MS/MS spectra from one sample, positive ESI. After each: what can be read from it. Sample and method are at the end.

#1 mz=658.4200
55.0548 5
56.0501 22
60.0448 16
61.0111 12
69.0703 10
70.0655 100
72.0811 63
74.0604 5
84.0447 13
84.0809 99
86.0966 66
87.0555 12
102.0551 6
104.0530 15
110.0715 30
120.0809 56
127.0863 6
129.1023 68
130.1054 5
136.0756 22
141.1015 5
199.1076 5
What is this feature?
Low-mass fragments fit 129.1023 C6H13N2O+, 86.0966 C5H12N+, 84.0809 C5H10N+, 72.0811 C4H10N+, 70.0655 C4H8N+. Often a marker: 86.0966 (leucine or isoleucine immonium), 84.0809 (lysine or pipecolate immonium), 70.0655 (proline immonium); isomers are possible. Retention time: 4.3 min.

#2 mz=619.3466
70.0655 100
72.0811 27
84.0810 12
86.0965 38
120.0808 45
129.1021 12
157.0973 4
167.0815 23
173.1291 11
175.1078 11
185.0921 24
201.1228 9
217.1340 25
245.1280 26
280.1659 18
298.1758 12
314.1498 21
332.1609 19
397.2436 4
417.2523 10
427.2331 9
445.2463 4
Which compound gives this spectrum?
Likely formula C30H46N6O8 ([M+H]+, ion C30H47N6O8+). Retention time: 3.2 min.
Candidates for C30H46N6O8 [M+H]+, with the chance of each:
- CC(C)CC(NC(=O)C(CO)NC(=O)C1CCCN1C(=O)C(N)Cc1ccccc1)C(=O)NC(C(=O)NCC(=O)O)C(C)C (in silico): 10%
- CCC(C)C(NC(=O)C(CO)NC(=O)C1CCCN1C(=O)C(N)Cc1ccccc1)C(=O)NC(C(=O)NCC(=O)O)C(C)C (in silico): 3%
- other: 87%

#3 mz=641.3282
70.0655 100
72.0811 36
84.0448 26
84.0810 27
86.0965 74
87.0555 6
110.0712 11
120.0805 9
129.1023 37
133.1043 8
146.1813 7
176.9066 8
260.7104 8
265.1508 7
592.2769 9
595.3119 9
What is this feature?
Tentative composition C30H46N6NaO8+. This ion alone may not settle the call. Retention time: 3.2 min.

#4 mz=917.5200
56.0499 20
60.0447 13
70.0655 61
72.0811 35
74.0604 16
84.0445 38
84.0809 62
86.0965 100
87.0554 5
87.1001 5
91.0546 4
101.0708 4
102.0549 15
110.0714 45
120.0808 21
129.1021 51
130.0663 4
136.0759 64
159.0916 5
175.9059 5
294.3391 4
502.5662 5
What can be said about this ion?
Low-mass fragments fit 136.0759 C8H10NO+, 86.0965 C5H12N+, 84.0809 C5H10N+, 84.0445 C4H6NO+, 70.0655 C4H8N+. Often a marker: 136.0759 (tyrosine immonium), 86.0965 (leucine or isoleucine immonium), 84.0809 (lysine or pipecolate immonium); isomers are possible. Retention time: 4.4 min.

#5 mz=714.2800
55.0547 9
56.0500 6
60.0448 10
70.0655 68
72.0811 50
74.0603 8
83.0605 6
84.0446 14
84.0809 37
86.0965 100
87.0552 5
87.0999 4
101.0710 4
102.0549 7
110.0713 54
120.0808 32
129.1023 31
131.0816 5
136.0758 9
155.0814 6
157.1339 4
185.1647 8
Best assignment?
Low-mass fragments fit 110.0713 C5H8N3+, 86.0965 C5H12N+, 84.0809 C5H10N+, 72.0811 C4H10N+, 70.0655 C4H8N+. Often a marker: 110.0713 (histidine immonium), 86.0965 (leucine or isoleucine immonium), 84.0809 (lysine or pipecolate immonium); isomers are possible. Retention time: 4.5 min.

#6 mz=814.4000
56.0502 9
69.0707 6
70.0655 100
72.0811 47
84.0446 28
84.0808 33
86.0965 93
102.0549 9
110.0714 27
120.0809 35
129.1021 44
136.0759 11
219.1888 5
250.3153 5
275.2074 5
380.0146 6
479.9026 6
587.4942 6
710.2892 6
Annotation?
Low-mass fragments fit 120.0809 C8H10N+, 86.0965 C5H12N+, 84.0808 C5H10N+, 72.0811 C4H10N+, 70.0655 C4H8N+. Often a marker: 120.0809 (phenylalanine immonium), 86.0965 (leucine or isoleucine immonium), 84.0808 (lysine or pipecolate immonium); isomers are possible. Retention time: 4.0 min.

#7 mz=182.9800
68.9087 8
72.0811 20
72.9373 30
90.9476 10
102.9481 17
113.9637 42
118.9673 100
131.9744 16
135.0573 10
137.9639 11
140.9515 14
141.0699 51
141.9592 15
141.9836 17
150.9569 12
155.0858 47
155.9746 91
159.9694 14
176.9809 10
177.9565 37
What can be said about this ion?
Reads as inorganic or metal-containing ion. Retention time: 4.2 min.

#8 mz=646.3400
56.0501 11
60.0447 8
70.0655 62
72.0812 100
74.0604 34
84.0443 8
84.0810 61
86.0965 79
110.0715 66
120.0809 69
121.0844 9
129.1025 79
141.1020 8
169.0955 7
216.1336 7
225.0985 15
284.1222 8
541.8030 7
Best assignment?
Low-mass fragments fit 129.1025 C6H13N2O+, 120.0809 C8H10N+, 86.0965 C5H12N+, 72.0812 C4H10N+, 70.0655 C4H8N+. Often a marker: 120.0809 (phenylalanine immonium), 86.0965 (leucine or isoleucine immonium), 70.0655 (proline immonium); isomers are possible. Retention time: 4.2 min.

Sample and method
Species: Mus musculus
Mass spectrometer: Q Exactive
Preparation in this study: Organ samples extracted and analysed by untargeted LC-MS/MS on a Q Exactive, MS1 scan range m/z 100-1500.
Material: spleen
Sex: female
Study: ABX 3D Mouse Plates 22-28
